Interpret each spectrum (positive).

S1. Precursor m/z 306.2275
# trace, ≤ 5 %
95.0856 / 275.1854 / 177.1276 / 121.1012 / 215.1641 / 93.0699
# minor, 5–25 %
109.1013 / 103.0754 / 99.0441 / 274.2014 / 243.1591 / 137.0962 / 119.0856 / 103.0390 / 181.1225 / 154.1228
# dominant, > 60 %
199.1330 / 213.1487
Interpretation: Ion formula C15H32NO5+; adduct and structure open. This ion alone may not settle the call. Retention time: 9.4 min.
Peak assignments: m/z 95.0856 C7H11+; m/z 99.0441 C5H7O2+; m/z 103.0390 C4H7O3+; m/z 103.0754 C5H11O2+; m/z 109.1013 C8H13+ loss of C7H19NO5; m/z 119.0856 C9H11+ loss of C6H21NO5; m/z 121.1012 C9H13+ loss of C6H19NO5; m/z 137.0962 C9H13O+ loss of C6H19NO4; m/z 154.1228 C9H16NO+ loss of C6H16O4; m/z 177.1276 C12H17O+ loss of C3H15NO4; m/z 213.1487 C12H21O3+ loss of C3H11NO2; m/z 243.1591 C13H23O4+ loss of C2H9NO; m/z 274.2014 C14H28NO4+ loss of CH4O; m/z 275.1854 C14H27O5+ loss of CH5N

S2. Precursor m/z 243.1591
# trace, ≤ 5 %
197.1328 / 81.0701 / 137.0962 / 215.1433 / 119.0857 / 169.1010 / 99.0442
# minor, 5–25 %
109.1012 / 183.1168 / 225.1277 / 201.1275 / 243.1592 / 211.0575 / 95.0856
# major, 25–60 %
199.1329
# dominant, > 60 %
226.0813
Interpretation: Tentative composition C13H23O4+. Retention time: 9.4 min.

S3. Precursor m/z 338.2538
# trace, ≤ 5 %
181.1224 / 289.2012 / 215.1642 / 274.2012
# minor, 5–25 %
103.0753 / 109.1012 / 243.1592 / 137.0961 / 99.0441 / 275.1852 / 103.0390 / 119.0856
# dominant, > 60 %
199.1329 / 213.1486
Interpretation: Ion C16H36NO6+, likely [M+NH4]+ of C16H32O6; structure open. Much of the strong signal is not assigned to this ion. Retention time: 9.4 min.

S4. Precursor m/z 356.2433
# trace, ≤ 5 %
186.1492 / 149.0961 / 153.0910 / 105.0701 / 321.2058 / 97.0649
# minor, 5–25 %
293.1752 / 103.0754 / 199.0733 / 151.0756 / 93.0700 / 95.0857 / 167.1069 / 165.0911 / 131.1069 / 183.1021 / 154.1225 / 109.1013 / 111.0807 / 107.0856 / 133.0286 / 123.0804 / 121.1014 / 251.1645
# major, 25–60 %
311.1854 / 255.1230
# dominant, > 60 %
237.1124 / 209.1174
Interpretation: Ion C19H34NO5+, likely [M+NH4]+ of C19H30O5; structure open. Retention time: 9.4 min.
Peak assignments: m/z 93.0700 C7H9+; m/z 95.0857 C7H11+; m/z 97.0649 C6H9O+; m/z 103.0754 C5H11O2+; m/z 105.0701 C8H9+; m/z 107.0856 C8H11+; m/z 109.1013 C8H13+; m/z 111.0807 C7H11O+; m/z 121.1014 C9H13+; m/z 123.0804 C8H11O+; m/z 131.1069 C7H15O2+; m/z 133.0286 C8H5O2+; m/z 149.0961 C10H13O+; m/z 151.0756 C9H11O2+; m/z 153.0910 C9H13O2+; m/z 154.1225 C9H16NO+; m/z 165.0911 C10H13O2+ loss of C9H21NO3; m/z 167.1069 C10H15O2+ loss of C9H19NO3; m/z 183.1021 C10H15O3+ loss of C9H19NO2; m/z 186.1492 C10H20NO2+ loss of C9H14O3; m/z 209.1174 C12H17O3+ loss of C7H17NO2; m/z 251.1645 C15H23O3+ loss of C4H11NO2; m/z 255.1230 C13H19O5+ loss of C6H15N; m/z 293.1752 C17H25O4+ loss of C2H9NO; m/z 311.1854 C17H27O5+ loss of C2H7N; m/z 321.2058 C19H29O4+ loss of H2O + NH3

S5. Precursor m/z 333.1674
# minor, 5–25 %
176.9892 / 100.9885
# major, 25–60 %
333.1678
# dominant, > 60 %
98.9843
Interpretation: Ion C17H26NaO5+, likely [M+Na]+ of C17H26O5; structure open. This ion alone may not settle the call. Retention time: 9.4 min.

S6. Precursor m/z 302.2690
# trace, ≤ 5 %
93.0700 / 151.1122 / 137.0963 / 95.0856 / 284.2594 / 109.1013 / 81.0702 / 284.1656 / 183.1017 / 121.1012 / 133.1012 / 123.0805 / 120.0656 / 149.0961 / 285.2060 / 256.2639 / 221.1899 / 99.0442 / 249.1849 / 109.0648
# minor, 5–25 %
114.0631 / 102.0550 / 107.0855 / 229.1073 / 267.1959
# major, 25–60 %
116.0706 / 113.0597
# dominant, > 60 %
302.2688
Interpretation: [M+H]+ of C17H35NO3; probably CCCCCCCCCCCCCNC(C(=O)O)C(C)O or a near isomer. Retention time: 9.4 min.
Peak assignments: m/z 81.0702 C6H9+; m/z 93.0700 C7H9+; m/z 95.0856 C7H11+; m/z 102.0550 C4H8NO2+; m/z 107.0855 C8H11+ loss of C9H25NO3; m/z 109.1013 C8H13+ loss of C9H23NO3; m/z 113.0597 C6H9O2+ loss of C11H27NO; m/z 116.0706 C5H10NO2+ loss of C12H26O; m/z 121.1012 C9H13+ loss of C8H23NO3; m/z 133.1012 C10H13+ loss of C7H23NO3; m/z 137.0963 C9H13O+ loss of C8H23NO2; m/z 151.1122 C10H15O+ loss of C7H21NO2; m/z 284.2594 C17H34NO2+ loss of H2O; m/z 302.2688 precursor

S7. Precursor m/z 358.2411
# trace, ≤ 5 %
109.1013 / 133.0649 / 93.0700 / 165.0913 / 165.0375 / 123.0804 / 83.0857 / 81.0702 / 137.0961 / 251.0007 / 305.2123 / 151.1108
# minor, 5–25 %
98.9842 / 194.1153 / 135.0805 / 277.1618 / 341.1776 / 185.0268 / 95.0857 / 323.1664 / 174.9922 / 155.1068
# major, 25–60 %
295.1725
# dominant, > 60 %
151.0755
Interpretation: Tentative composition C19H36NO3S+. Retention time: 9.4 min.
Peak assignments: m/z 93.0700 C7H9+; m/z 95.0857 C7H11+; m/z 109.1013 C8H13+; m/z 133.0649 C9H9O+; m/z 135.0805 C9H11O+; m/z 151.0755 C9H11O2+; m/z 155.1068 C9H15O2+; m/z 185.0268 C8H9O3S+ loss of C11H27N; m/z 277.1618 C17H25OS+ loss of C2H11NO2; m/z 295.1725 C17H27O2S+ loss of C2H9NO

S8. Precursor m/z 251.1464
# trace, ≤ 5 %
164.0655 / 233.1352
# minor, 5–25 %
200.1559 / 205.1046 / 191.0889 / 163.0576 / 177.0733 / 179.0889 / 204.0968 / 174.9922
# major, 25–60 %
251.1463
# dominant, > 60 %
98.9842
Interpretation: Tentative composition C15H23OS+. This scan alone may not settle the call. Much of the strong signal is not assigned to this ion. Retention time: 9.4 min.

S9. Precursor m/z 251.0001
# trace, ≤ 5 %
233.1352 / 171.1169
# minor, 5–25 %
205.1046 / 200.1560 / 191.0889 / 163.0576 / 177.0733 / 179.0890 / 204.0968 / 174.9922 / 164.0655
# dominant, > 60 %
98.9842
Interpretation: [M+H]+ of C6H13Cl2O4P; best candidate, uncertain: Bis-(1-chloro-2-propyl) phosphate, CC(CCl)OP(=O)(O)OC(C)CCl. Retention time: 9.4 min.

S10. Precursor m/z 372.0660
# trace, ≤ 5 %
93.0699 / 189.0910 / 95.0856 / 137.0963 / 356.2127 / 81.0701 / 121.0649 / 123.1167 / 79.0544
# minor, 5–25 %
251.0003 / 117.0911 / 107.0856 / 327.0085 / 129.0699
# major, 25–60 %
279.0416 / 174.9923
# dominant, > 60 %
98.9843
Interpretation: Tentative composition C11H26Cl3NO4P+. Retention time: 9.4 min.
Peak assignments: m/z 93.0699 C7H9+; m/z 107.0856 C8H11+; m/z 327.0085 C9H19Cl3O4P+ loss of C2H7N

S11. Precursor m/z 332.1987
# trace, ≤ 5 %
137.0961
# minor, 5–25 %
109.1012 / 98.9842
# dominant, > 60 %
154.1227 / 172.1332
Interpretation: Tentative composition C18H31KNO2+. This ion alone may not settle the call. Retention time: 9.5 min.
Peak assignments: m/z 98.9842 C2H4KO2+; m/z 109.1012 C8H13+; m/z 137.0961 C9H13O+ loss of C9H18KNO; m/z 154.1227 C9H16NO+ loss of C9H15KO; m/z 172.1332 C9H18NO2+ loss of C9H13K

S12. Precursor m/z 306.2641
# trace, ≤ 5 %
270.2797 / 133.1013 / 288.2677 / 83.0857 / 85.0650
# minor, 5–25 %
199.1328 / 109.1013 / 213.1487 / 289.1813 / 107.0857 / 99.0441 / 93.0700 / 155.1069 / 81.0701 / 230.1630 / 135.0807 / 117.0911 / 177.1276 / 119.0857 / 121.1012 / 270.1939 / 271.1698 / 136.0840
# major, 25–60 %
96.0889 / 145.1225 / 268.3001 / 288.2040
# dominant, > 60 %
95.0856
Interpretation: Tentative composition C16H36NO4+. This scan alone may not settle the call. Retention time: 9.5 min.
Peak assignments: m/z 81.0701 C6H9+; m/z 83.0857 C6H11+; m/z 85.0650 C5H9O+; m/z 93.0700 C7H9+; m/z 95.0856 C7H11+; m/z 99.0441 C5H7O2+; m/z 107.0857 C8H11+ loss of C8H25NO4; m/z 109.1013 C8H13+ loss of C8H23NO4; m/z 117.0911 C6H13O2+ loss of C10H23NO2; m/z 119.0857 C9H11+ loss of C7H25NO4; m/z 121.1012 C9H13+ loss of C7H23NO4; m/z 133.1013 C10H13+ loss of C6H23NO4; m/z 135.0807 C9H11O+ loss of C7H25NO3; m/z 145.1225 C8H17O2+ loss of C8H19NO2; m/z 155.1069 C9H15O2+ loss of C7H21NO2

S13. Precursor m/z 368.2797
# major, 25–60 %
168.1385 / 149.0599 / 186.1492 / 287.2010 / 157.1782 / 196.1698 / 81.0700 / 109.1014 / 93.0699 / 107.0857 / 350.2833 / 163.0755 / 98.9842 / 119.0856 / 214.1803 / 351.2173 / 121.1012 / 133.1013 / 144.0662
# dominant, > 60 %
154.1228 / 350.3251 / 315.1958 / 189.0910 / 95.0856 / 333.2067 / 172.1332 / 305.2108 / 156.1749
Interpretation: Low-mass fragments fit 172.1332 C9H18NO2+, 168.1385 C10H18NO+, 156.1749 C10H22N+, 154.1228 C9H16NO+, 133.1013 C10H13+, 121.1012 C9H13+, 119.0856 C9H11+, 109.1014 C8H13+, 107.0857 C8H11+, 95.0856 C7H11+, 93.0699 C7H9+, 81.0700 C6H9+. Retention time: 9.5 min.

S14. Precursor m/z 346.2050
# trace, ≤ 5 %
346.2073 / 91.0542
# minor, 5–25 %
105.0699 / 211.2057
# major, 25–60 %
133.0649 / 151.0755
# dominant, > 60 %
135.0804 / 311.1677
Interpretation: Ion C17H32NO4S+, likely [M+NH4]+ of C17H28O4S; structure open. Retention time: 9.5 min.
Peak assignments: m/z 91.0542 C7H7+; m/z 105.0699 C8H9+; m/z 133.0649 C9H9O+; m/z 135.0804 C9H11O+; m/z 151.0755 C9H11O2+ loss of C8H21NO2S; m/z 211.2057 C14H27O+ loss of C3H5NO3S; m/z 311.1677 C17H27O3S+ loss of H2O + NH3; m/z 346.2073 precursor

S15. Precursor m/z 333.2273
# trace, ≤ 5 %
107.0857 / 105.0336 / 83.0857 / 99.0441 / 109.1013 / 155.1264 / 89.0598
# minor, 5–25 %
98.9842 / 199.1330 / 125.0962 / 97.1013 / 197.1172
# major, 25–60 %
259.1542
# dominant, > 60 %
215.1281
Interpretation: Ion C17H33O6+, likely [M+H]+ of C17H32O6; structure open. Retention time: 9.5 min.
Peak assignments: m/z 97.1013 C7H13+; m/z 107.0857 C8H11+; m/z 125.0962 C8H13O+; m/z 199.1330 C11H19O3+ loss of C6H14O3; m/z 215.1281 C11H19O4+ loss of C6H14O2; m/z 259.1542 C13H23O5+ loss of C4H10O

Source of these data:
Source given for the study: environmental samples
Instrument: Q Exactive
Study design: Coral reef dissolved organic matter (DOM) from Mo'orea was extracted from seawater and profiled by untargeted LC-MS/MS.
Method: Q Exactive LC-MS/MS, PPL extract
Material: seawater DOM (PPL extract)
Setting: coral reef, Mo'orea
Project: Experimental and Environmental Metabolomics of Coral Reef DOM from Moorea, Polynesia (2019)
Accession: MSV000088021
